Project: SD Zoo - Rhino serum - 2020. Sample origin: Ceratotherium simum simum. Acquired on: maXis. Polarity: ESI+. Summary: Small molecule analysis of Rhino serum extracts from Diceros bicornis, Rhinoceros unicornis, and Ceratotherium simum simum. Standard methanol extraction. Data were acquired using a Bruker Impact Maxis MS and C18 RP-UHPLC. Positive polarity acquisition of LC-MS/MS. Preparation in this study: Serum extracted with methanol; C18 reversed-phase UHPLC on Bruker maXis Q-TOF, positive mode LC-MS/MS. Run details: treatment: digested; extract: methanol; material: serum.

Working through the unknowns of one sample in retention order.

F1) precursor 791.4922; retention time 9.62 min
123.0415, 11 [C5H8NaO2+]
181.0840, 5 [C8H14NaO3+]
182.0913, 5
197.0758, 6
209.0759, 7
223.0995, 5
237.1091, 7 [C11H18NaO4+]
253.1387, 5
255.1206, 6 [C11H20NaO5+]
267.1198, 4 [C12H20NaO5+]
269.1317, 6 [C21H17+]
279.1199, 4 [C13H20NaO5+]
283.1173, 4 [C14H19O6+]
385.1835, 5
397.2153, 5 [C28H29O2+]
425.2135, 4 [C20H34NaO8+]
735.4261, 7 [C38H64NaO12+ (C4H8 lost)]
791.4905, 100 [C42H72NaO12+ precursor]
Call: Ion formula probably C42H72NaO12+. (p = 0.69)

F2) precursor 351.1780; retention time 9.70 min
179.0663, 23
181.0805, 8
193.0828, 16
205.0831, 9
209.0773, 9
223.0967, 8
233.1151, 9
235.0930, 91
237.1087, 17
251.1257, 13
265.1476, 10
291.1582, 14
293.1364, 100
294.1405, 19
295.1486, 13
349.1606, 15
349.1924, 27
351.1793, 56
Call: Tentative formulas, best first: C17H28NaO6+ (score 0.08, explains 65%).

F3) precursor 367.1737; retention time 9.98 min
121.0617, 20 [C6H10NaO+]
123.0414, 49 [C5H8NaO2+]
137.0572, 23 [C6H10NaO2+]
163.0745, 13 [C10H11O2+]
165.0530, 15
179.0663, 62
181.0841, 14
183.0638, 18 [C9H11O4+]
195.0999, 20
209.0790, 15
237.1093, 100 [C11H18NaO4+]
238.1140, 20
277.1412, 14 [C14H22NaO4+ (C3H6O3 lost)]
295.1524, 16 [C16H23O5+ (CH5NaO2 lost)]
307.1515, 21 [C15H24NaO5+ (C2H4O2 lost)]
309.1670, 21 [C15H26NaO5+ (C2H2O2 lost)]
365.1942, 21
367.1755, 17 [C17H28NaO7+ precursor]
Call: Likely formula C17H28O7 ([M+Na]+, ion C17H28NaO7+). This scan alone may not settle the call. (p = 0.78)

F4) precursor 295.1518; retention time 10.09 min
97.0639, 6 [C6H9O+]
123.0423, 14
137.0562, 11 [C6H10NaO2+]
158.1908, 5
179.0666, 100 [C8H12NaO3+]
180.0742, 15
181.0822, 13 [C8H14NaO3+]
195.0990, 28 [C9H16NaO3+]
207.0985, 7 [C10H16NaO3+ (C4H8O2 lost)]
221.1157, 5 [C13H17O3+ (CH7NaO2 lost)]
235.0942, 29 [C11H16NaO4+ (C3H8O lost)]
235.1329, 7 [C14H19O3+ (H5NaO2 lost)]
236.0984, 7
237.1094, 99 [C11H18NaO4+ (C3H6O lost)]
238.1142, 19
293.1389, 17
293.1727, 10
295.1501, 33 [C14H24NaO5+ precursor]
Call: Ion formula probably C14H24NaO5+. (p = 0.80).
Possible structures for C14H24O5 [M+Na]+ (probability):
  1,2-bis[(4S)-2,2-dimethyl-1,3-dioxolan-4-yl]but-3-en-2-ol, C=CC(O)(CC1COC(C)(C)O1)C1COC(C)(C)O1 16%
  something else 84%

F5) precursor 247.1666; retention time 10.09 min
83.0600, 5 [C4H7N2+]
107.0596, 7 [C6H7N2+]
124.0867, 100 [C6H10N3+]
125.0895, 6
148.0865, 21 [C8H10N3+ (C4H9N3 lost)]
165.1129, 10 [C8H13N4+ (C4H6N2 lost)]
166.1152, 2
189.1168, 4
193.0859, 2
Call: Ion formula probably C12H19N6+. (p = 0.74)

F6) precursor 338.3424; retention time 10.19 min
69.0695, 36 [C5H9+]
71.0857, 28 [C5H11+]
83.0850, 100 [C6H11+]
93.0683, 50
95.0853, 53 [C7H11+]
97.0634, 34
97.1003, 82 [C7H13+]
100.0746, 56 [C5H10NO+]
107.0854, 32 [C8H11+]
109.1005, 28 [C8H13+]
111.0802, 33 [C7H11O+]
114.0913, 44 [C6H12NO+]
121.1008, 60 [C9H13+]
125.0949, 33 [C8H13O+]
128.1069, 42 [C7H14NO+]
135.1158, 75 [C10H15+]
149.1331, 46
338.3405, 51 [C22H44NO+ precursor]
Call: Likely formula C22H43NO ([M+H]+, ion C22H44NO+). (p = 0.95)

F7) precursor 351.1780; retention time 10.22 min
123.0431, 20 [C7H7O2+]
163.0743, 9 [C10H11O2+]
179.0670, 29 [C8H12NaO3+]
193.0819, 12
209.0799, 7 [C11H13O4+]
223.0945, 9 [C10H16NaO4+]
235.0933, 90 [C11H16NaO4+]
235.1333, 8 [C14H19O3+]
236.0960, 6
237.1081, 17 [C11H18NaO4+]
251.1262, 8 [C14H19O4+]
265.1427, 8 [C15H21O4+ (C2H7NaO2 lost)]
291.1568, 13 [C15H24NaO4+ (C2H4O2 lost)]
293.1370, 100
294.1392, 21
295.1431, 10
349.1913, 20
351.1770, 47 [C17H28NaO6+ precursor]
Call: Likely formula C17H28O6 ([M+Na]+, ion C17H28NaO6+). (p = 0.83)

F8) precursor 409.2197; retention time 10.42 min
123.0411, 31 [C5H8NaO2+]
137.0561, 17 [C6H10NaO2+]
177.0877, 16 [C9H14NaO2+]
179.0670, 56 [C8H12NaO3+]
179.1045, 20 [C9H16NaO2+]
181.0869, 13
193.0831, 20 [C9H14NaO3+]
195.0999, 37
223.0943, 31 [C10H16NaO4+]
235.1278, 16
237.1090, 100 [C11H18NaO4+]
267.1227, 11 [C14H19O5+]
279.1553, 15 [C14H24NaO4+]
293.1366, 14
295.1531, 15 [C16H23O5+]
351.1814, 34
407.2059, 25
409.2202, 47 [C20H34NaO7+ precursor]
Call: Ion formula probably C20H34NaO7+. (p = 0.68)

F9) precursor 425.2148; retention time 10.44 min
123.0413, 58 [C5H8NaO2+]
137.0583, 18
151.0750, 18 [C9H11O2+]
177.0880, 15 [C9H14NaO2+]
179.0675, 41 [C8H12NaO3+]
181.0821, 41 [C8H14NaO3+]
193.0831, 26 [C9H14NaO3+]
195.0981, 42 [C9H16NaO3+]
197.0787, 16 [C8H14NaO4+]
209.0777, 22 [C9H14NaO4+]
223.0965, 20 [C12H15O4+]
235.1318, 26 [C14H19O3+]
237.1098, 100 [C11H18NaO4+]
238.1140, 19
253.1397, 14 [C12H22NaO4+]
295.1501, 47 [C14H24NaO5+]
423.2340, 26
425.2138, 28 [C20H34NaO8+ precursor]
Call: Likely formula C20H34O8 ([M+Na]+, ion C20H34NaO8+). (p = 0.90)

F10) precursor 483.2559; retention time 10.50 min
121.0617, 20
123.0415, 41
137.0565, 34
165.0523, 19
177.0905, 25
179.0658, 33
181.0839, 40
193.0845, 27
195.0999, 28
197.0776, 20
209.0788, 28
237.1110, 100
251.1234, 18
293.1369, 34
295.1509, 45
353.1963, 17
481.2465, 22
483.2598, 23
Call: Not annotated.

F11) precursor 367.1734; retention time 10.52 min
121.0620, 34 [C6H10NaO+]
123.0413, 70 [C5H8NaO2+]
137.0576, 21 [C6H10NaO2+]
177.0866, 15
179.0666, 65 [C8H12NaO3+]
181.0830, 29 [C8H14NaO3+]
183.0635, 24
193.0831, 26 [C9H14NaO3+]
195.0995, 20 [C9H16NaO3+]
209.0771, 31 [C9H14NaO4+]
221.1155, 19
235.0963, 20
235.1300, 20 [C12H20NaO3+]
237.1107, 100 [C13H17O4+]
307.1500, 17 [C15H24NaO5+ (C2H4O2 lost)]
309.1682, 30 [C17H25O5+ (H3NaO2 lost)]
365.1912, 22
367.1787, 19
Call: Likely formula C17H28O7 ([M+Na]+, ion C17H28NaO7+). This scan alone may not settle the call. (p = 0.79)

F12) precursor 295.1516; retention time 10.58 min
90.9766, 10
123.0422, 26 [C5H8NaO2+]
137.0567, 5 [C6H10NaO2+]
163.0739, 5
165.0502, 5
179.0673, 100 [C8H12NaO3+]
180.0723, 8
181.0868, 6
195.0985, 37 [C9H16NaO3+]
221.1111, 10
235.0938, 22 [C11H16NaO4+ (C3H8O lost)]
235.1288, 9 [C12H20NaO3+ (C2H4O2 lost)]
237.1095, 99 [C11H18NaO4+ (C3H6O lost)]
238.1138, 9
275.1258, 5
293.1356, 18
293.1718, 6
295.1525, 23 [C14H24NaO5+ precursor]
Call: Ion formula probably C14H24NaO5+. (p = 0.80).
Possible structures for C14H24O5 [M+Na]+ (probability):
  1,2-bis[(4S)-2,2-dimethyl-1,3-dioxolan-4-yl]but-3-en-2-ol, C=CC(O)(CC1COC(C)(C)O1)C1COC(C)(C)O1 16%
  something else 84%

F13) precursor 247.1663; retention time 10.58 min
107.0598, 10 [C6H7N2+]
124.0867, 100 [C6H10N3+]
125.0903, 6
148.0865, 17 [C8H10N3+ (C4H9N3 lost)]
165.1139, 8 [C8H13N4+ (C4H6N2 lost)]
206.1395, 2
Call: Ion formula probably C12H19N6+. (p = 0.74)

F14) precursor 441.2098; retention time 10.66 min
121.0620, 20 [C6H10NaO+]
123.0411, 100 [C5H8NaO2+]
137.0573, 31 [C6H10NaO2+]
179.0668, 40 [C8H12NaO3+]
179.1039, 23 [C9H16NaO2+]
181.0834, 49 [C8H14NaO3+]
183.0626, 20 [C7H12NaO4+]
193.0848, 33 [C11H13O3+]
195.1015, 20 [C11H15O3+]
197.0781, 30 [C8H14NaO4+]
209.0785, 34 [C9H14NaO4+]
223.0944, 32 [C10H16NaO4+]
235.1287, 24 [C12H20NaO3+]
237.1086, 65 [C11H18NaO4+]
251.1242, 29 [C12H20NaO4+]
267.1198, 33 [C12H20NaO5+]
295.1540, 38 [C16H23O5+]
439.2311, 41
Call: Likely formula C20H34O9 ([M+Na]+, ion C20H34NaO9+). This scan alone may not settle the call. (p = 0.81)

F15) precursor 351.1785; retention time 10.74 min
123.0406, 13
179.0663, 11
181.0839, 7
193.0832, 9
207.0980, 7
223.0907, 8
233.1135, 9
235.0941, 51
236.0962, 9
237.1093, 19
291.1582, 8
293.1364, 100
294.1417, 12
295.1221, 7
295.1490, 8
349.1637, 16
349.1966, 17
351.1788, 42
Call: Likely formula C17H28O6 ([M+Na]+, ion C17H28NaO6+).

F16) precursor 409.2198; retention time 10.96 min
123.0412, 31 [C5H8NaO2+]
163.0721, 14 [C8H12NaO2+]
177.0870, 15
179.0660, 62
179.1034, 25 [C9H16NaO2+]
181.0846, 18 [C10H13O3+]
193.0830, 20 [C9H14NaO3+]
195.0992, 26 [C9H16NaO3+]
209.0772, 20 [C9H14NaO4+]
223.0918, 18
237.1091, 100 [C11H18NaO4+]
251.1283, 14
291.1567, 15 [C15H24NaO4+]
295.1526, 14 [C16H23O5+]
349.1657, 16
351.1763, 40 [C17H28NaO6+ (C3H6O lost)]
407.2013, 36
409.2167, 43 [C20H34NaO7+ precursor]
Call: Ion formula probably C20H34NaO7+. This scan alone may not settle the call. (p = 0.71)

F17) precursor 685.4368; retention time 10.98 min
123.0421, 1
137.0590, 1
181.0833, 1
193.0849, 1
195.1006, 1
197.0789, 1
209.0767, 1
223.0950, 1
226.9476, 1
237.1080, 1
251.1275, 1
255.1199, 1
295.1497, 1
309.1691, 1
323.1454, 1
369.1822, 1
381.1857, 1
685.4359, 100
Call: Ion formula C42H63NaO4P+; adduct and structure open. Another ion of the same compound would help confirm this.

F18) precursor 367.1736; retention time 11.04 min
121.0618, 35 [C6H10NaO+]
123.0409, 64 [C5H8NaO2+]
137.0576, 28 [C6H10NaO2+]
177.0896, 22 [C11H13O2+]
179.0675, 76 [C8H12NaO3+]
181.0836, 37 [C8H14NaO3+]
183.0630, 29 [C7H12NaO4+]
193.0853, 16 [C11H13O3+]
195.0993, 23 [C9H16NaO3+]
197.0791, 25
209.0781, 15 [C9H14NaO4+]
221.1149, 16 [C11H18NaO3+]
223.0958, 19 [C12H15O4+]
237.1088, 100 [C11H18NaO4+]
293.1359, 16 [C14H22NaO5+ (C3H6O2 lost)]
307.1523, 16 [C17H23O5+ (H5NaO2 lost)]
309.1630, 18
365.1968, 27
Call: Likely formula C17H28O7 ([M+Na]+, ion C17H28NaO7+). This scan alone may not settle the call. (p = 0.79)

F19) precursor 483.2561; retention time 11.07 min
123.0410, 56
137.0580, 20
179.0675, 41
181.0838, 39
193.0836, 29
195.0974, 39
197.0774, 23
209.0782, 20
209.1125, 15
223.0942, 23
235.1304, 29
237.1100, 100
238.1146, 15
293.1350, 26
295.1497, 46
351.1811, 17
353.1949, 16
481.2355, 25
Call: Not annotated.

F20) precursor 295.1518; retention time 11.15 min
90.9762, 11
123.0417, 11 [C5H8NaO2+]
137.0557, 4
158.9644, 9
163.0724, 7 [C8H12NaO2+]
165.0866, 5
177.0914, 4 [C11H13O2+]
179.0674, 100 [C8H12NaO3+]
180.0694, 11
195.0984, 23 [C9H16NaO3+]
221.1091, 5
235.0934, 20 [C11H16NaO4+ (C3H8O lost)]
235.1305, 5 [C12H20NaO3+ (C2H4O2 lost)]
236.0995, 4
237.1092, 86 [C11H18NaO4+ (C3H6O lost)]
238.1121, 20
293.1365, 11
295.1512, 15 [C14H24NaO5+ precursor]
Call: Ion formula probably C14H24NaO5+. (p = 0.80).
Possible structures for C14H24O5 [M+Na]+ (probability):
  1,2-bis[(4S)-2,2-dimethyl-1,3-dioxolan-4-yl]but-3-en-2-ol, C=CC(O)(CC1COC(C)(C)O1)C1COC(C)(C)O1 16%
  something else 84%

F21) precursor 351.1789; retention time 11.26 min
123.0407, 21 [C5H8NaO2+]
179.0666, 18 [C8H12NaO3+]
179.1040, 9 [C9H16NaO2+]
181.0829, 11 [C8H14NaO3+]
193.0840, 22
195.0978, 9 [C9H16NaO3+]
233.1134, 12 [C12H18NaO3+]
235.0937, 79 [C11H16NaO4+]
235.1313, 13 [C14H19O3+]
236.0976, 19
237.1096, 30 [C11H18NaO4+]
291.1185, 10 [C14H20NaO5+ (C3H8O lost)]
291.1541, 13
293.1356, 100 [C14H22NaO5+ (C3H6O lost)]
294.1373, 19
295.1554, 10
349.1716, 18
351.1774, 61
Call: Likely formula C17H28O6 ([M+Na]+, ion C17H28NaO6+). (p = 0.84)

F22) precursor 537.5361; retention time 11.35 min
123.0412, 9
179.0675, 5
181.0818, 6
193.0852, 5
195.0986, 6
209.0786, 4
223.0941, 4
235.1318, 6
237.1095, 9
251.1256, 5
281.2956, 17 [C18H37N2+]
282.2794, 100 [C18H36NO+]
283.2824, 25
295.1484, 5
299.3051, 18 [C18H39N2O+]
300.3101, 5
307.1501, 5
351.1786, 4
Call: Likely formula C34H68N2O2 ([M+H]+, ion C34H69N2O2+). This scan alone may not settle the call. (p = 0.93).
Possible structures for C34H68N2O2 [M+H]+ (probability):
  N-[2-(hexadecanoylamino)ethyl]hexadecanamide, CCCCCCCCCCCCCCCC(=O)NCCNC(=O)CCCCCCCCCCCCCCC 44%
  something else 56%

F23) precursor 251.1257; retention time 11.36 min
125.0885, 7
126.0919, 5
193.0821, 100 [C9H14NaO3+ (C3H6O lost)]
194.0828, 7
195.0974, 11
249.2224, 5
251.1252, 16 [C12H20NaO4+ precursor]
Call: Ion formula probably C12H20NaO4+. This scan alone may not settle the call. (p = 0.86)

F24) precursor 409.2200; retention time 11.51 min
123.0415, 33 [C5H8NaO2+]
137.0571, 17 [C6H10NaO2+]
177.0888, 19 [C9H14NaO2+]
179.0691, 59 [C10H11O3+]
181.0831, 21 [C8H14NaO3+]
195.0982, 33 [C9H16NaO3+]
197.0792, 15
209.0782, 20 [C9H14NaO4+]
223.0955, 31 [C12H15O4+]
237.1093, 100 [C11H18NaO4+]
291.1585, 15 [C17H23O4+]
293.1343, 18 [C14H22NaO5+]
295.1513, 23 [C14H24NaO5+]
335.1839, 14 [C19H27O5+ (CH7NaO2 lost)]
349.1677, 19
351.1782, 38
407.2069, 26
409.2197, 69 [C20H34NaO7+ precursor]
Call: Ion formula probably C20H34NaO7+. The call may need more than this one scan. (p = 0.59)

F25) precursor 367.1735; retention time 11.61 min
121.0622, 25 [C6H10NaO+]
123.0410, 35 [C5H8NaO2+]
137.0571, 27 [C6H10NaO2+]
179.0680, 58 [C8H12NaO3+]
181.0827, 38 [C8H14NaO3+]
183.0630, 21 [C7H12NaO4+]
193.0838, 22 [C9H14NaO3+]
195.0980, 26 [C9H16NaO3+]
209.0793, 19 [C11H13O4+]
235.1300, 15 [C12H20NaO3+]
237.1091, 100 [C11H18NaO4+]
277.1424, 13 [C16H21O4+ (CH7NaO3 lost)]
295.1516, 16 [C14H24NaO5+ (C3H4O2 lost)]
307.1473, 18
309.1656, 23 [C15H26NaO5+ (C2H2O2 lost)]
365.1552, 17
365.1917, 30
367.1756, 19 [C17H28NaO7+ precursor]
Call: Likely formula C17H28O7 ([M+Na]+, ion C17H28NaO7+). This scan alone may not settle the call. (p = 0.79)
